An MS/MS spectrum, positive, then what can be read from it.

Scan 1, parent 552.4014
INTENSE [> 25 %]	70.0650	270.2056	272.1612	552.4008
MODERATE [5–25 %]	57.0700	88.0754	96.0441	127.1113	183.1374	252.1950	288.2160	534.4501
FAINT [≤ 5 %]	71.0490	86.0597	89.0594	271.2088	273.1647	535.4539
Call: Ion formula probably C30H54N3O6+. This ion alone may not settle the call. RT = 9.5 min.
Assigned peaks: 552.4008 C30H54N3O6+ precursor | 288.2160 C15H30NO4+ | 270.2056 C15H28NO3+ | 252.1950 C15H26NO2+ | 183.1374 C11H19O2+ | 127.1113 C8H15O+ | 96.0441 C5H6NO+ | 88.0754 C4H10NO+ | 86.0597 C4H8NO+ | 71.0490 C4H7O+ | 70.0650 C4H8N+ | 57.0700 C4H9+

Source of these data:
Study organism: Alternaria
Mass spectrometer: Q Exactive
Time: 3 weeks
Material: fungal culture extract
Method: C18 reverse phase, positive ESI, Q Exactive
Extract: ethyl acetate
Data set: Chemical and Genetic Fungal Diversity
Tags: LCMS, ALTERNARIA
